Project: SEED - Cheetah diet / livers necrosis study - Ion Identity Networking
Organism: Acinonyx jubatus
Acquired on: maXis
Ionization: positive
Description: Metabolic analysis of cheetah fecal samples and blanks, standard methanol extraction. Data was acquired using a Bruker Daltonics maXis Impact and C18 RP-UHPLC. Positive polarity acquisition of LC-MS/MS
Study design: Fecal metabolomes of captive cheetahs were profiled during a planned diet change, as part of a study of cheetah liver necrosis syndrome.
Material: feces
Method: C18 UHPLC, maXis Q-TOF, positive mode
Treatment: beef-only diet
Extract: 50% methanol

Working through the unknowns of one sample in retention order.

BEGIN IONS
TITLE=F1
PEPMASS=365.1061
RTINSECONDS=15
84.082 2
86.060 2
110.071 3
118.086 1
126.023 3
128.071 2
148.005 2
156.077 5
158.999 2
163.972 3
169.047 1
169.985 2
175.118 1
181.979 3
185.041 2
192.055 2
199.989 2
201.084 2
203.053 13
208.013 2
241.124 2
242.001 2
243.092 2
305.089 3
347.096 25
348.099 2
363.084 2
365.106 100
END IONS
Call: Likely formula C12H22O11 ([M+Na]+, ion C12H22NaO11+).
Annotated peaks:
  m/z 365.106 C12H22NaO11+ (precursor)
  m/z 347.096 C12H20NaO10+ loss of H2O
  m/z 203.053 C6H12NaO6+ loss of C6H10O5

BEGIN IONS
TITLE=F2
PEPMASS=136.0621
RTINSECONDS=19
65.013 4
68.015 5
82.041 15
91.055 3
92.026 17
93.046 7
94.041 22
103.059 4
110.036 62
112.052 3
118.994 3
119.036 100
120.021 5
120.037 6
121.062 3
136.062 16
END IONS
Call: The ion is C5H6N5+. Likely class: Imidazopyrimidines. A better scan would help confirm this.
Annotated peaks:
  m/z 136.062 C5H6N5+ (precursor)
  m/z 119.036 C5H3N4+ loss of NH3
  m/z 94.041 C4H4N3+ loss of CH2N2
  m/z 82.041 C3H4N3+ loss of C2H2N2

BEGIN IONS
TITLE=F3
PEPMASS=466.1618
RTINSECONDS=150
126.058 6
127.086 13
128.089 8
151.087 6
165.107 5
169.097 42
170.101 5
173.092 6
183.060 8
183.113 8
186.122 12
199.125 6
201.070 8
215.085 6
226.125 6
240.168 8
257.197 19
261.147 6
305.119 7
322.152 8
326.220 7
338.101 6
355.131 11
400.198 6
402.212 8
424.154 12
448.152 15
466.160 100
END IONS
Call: Neutral losses: H2O to 448.152, C2H2O to 424.154. Low-mass fragments fit 173.092 C7H13N2O3+. No confident formula. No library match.

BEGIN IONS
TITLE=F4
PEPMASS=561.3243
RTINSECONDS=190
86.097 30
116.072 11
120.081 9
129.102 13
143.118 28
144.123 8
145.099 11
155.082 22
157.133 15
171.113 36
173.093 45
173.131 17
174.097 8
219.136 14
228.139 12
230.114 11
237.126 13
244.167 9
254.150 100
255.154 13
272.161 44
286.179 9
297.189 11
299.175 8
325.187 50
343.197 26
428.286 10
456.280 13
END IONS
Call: Ion formula probably C24H45N6O9+.
Annotated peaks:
  m/z 343.197 C14H31O9+
  m/z 325.187 C14H29O8+
  m/z 297.189 C9H25N6O5+
  m/z 272.161 C12H22N3O4+
  m/z 254.150 C12H20N3O3+
  m/z 244.167 C11H22N3O3+
  m/z 237.126 C15H15N3+•
  m/z 230.114 C9H16N3O4+
  m/z 228.139 C15H18NO+
  m/z 219.136 C10H15N6+
  m/z 173.093 C7H13N2O3+
  m/z 171.113 C8H15N2O2+
  m/z 155.082 C7H11N2O2+
  m/z 143.118 C7H15N2O+
  m/z 129.102 C6H13N2O+
  m/z 120.081 C8H10N+
  m/z 116.072 C5H10NO2+
  m/z 86.097 C5H12N+

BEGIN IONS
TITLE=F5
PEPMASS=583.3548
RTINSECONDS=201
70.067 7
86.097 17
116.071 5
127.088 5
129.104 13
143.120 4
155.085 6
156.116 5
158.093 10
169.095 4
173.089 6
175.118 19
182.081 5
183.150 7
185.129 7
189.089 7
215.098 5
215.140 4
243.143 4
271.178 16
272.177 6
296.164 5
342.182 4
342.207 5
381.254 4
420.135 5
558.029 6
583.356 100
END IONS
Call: Low-mass fragments fit 158.093 C6H12N3O2+, 155.085 C12H11+, 127.088 C6H11N2O+, 116.071 C5H10NO2+, 86.097 C5H12N+. No confident formula. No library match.

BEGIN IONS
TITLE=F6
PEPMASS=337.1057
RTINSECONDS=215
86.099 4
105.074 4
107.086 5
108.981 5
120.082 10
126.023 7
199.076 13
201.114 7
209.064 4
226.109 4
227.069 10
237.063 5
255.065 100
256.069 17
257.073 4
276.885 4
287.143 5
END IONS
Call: Low-mass fragments fit 120.082 C8H10N+, 107.086 C8H11+. No confident formula. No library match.

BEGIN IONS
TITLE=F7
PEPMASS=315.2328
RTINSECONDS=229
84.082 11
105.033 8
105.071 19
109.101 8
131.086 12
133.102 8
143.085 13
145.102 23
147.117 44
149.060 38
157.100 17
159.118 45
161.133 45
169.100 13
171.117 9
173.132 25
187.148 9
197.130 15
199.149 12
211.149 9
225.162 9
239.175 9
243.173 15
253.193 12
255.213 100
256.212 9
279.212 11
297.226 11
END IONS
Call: Neutral losses: 2 H2O to 279.212, C2H4O2 to 255.213. Low-mass fragments fit 171.117 C13H15+, 161.133 C12H17+, 159.118 C12H15+, 147.117 C11H15+, 145.102 C11H13+, 143.085 C11H11+, 133.102 C10H13+, 131.086 C10H11+, 109.101 C8H13+. No confident formula. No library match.

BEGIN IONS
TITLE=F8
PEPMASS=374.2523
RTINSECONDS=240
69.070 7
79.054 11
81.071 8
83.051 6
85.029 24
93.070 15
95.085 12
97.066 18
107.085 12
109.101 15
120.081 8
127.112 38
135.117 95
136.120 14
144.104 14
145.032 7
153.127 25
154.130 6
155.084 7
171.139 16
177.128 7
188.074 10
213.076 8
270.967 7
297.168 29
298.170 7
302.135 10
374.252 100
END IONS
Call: Low-mass fragments fit 171.139 C10H19O2+, 135.117 C10H15+, 120.081 C8H10N+, 109.101 C8H13+, 97.066 C6H9O+, 95.085 C7H11+, 93.070 C7H9+, 85.029 C4H5O2+, 79.054 C6H7+, 69.070 C5H9+. No confident formula. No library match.

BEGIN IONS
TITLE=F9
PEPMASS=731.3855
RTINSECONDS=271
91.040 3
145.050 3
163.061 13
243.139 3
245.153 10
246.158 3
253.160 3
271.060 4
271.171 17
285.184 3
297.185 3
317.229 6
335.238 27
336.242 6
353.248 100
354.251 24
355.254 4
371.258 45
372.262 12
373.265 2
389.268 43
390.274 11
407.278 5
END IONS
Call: Likely formula C36H58O15 ([M+H]+, ion C36H59O15+). Likely class: Steroids and steroid derivatives.
Chance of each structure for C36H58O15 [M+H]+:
  CC(CCC(=O)O)C1CCC2C3C(O)CC4CC(OC5OC(CO)C(OC6OC(CO)C(O)C(O)C6O)C(O)C5O)CCC4(C)C3CC(=O)C12C (in silico), p=7%
  CC(CCC(=O)OC1OC(COC2OC(CO)C(O)C(O)C2O)C(O)C(O)C1O)C1CCC2C3C(=O)CC4CC(O)CCC4(C)C3CC(O)C12C (in silico), p=4%
  not listed, p=89%
Annotated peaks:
  m/z 371.258 C24H35O3+
  m/z 353.248 C24H33O2+
  m/z 335.238 C24H31O+
  m/z 317.229 C24H29+
  m/z 271.171 C18H23O2+
  m/z 271.060 C15H11O5+
  m/z 163.061 C6H11O5+

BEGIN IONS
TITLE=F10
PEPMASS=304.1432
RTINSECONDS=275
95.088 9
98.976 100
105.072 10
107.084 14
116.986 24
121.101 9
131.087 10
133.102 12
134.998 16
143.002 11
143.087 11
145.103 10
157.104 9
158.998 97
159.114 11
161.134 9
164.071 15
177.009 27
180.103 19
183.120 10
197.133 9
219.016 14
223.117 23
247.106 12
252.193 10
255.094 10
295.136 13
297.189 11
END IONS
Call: Low-mass fragments fit 133.102 C10H13+, 131.087 C10H11+, 121.101 C9H13+. No confident formula. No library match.

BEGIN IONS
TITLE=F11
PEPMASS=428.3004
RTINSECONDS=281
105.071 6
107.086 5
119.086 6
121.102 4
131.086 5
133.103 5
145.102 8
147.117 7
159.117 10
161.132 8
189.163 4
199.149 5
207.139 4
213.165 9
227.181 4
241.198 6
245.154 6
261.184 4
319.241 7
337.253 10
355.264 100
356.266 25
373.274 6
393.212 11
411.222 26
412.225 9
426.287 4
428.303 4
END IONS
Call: The ion is C23H42NO6+. A better scan would help confirm this. Much of the strong signal is not assigned to this ion.

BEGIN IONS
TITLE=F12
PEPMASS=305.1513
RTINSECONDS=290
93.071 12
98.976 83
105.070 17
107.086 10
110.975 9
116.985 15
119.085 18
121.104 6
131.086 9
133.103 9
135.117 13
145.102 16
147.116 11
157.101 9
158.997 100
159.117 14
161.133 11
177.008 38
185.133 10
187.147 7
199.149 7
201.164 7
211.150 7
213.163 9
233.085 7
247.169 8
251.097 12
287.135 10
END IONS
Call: Low-mass fragments fit 161.133 C12H17+, 159.117 C12H15+, 145.102 C11H13+, 135.117 C10H15+, 131.086 C10H11+, 119.085 C9H11+, 107.086 C8H11+, 105.070 C8H9+, 93.071 C7H9+. No confident formula. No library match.

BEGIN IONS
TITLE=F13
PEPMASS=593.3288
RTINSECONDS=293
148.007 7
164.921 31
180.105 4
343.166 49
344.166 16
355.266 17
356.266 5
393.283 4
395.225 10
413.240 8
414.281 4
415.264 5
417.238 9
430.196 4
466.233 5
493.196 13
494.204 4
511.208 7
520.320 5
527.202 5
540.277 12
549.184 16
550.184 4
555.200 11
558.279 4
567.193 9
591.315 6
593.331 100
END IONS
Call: The ion is C30H50NaO10+. Another ion of the same compound would help confirm this.
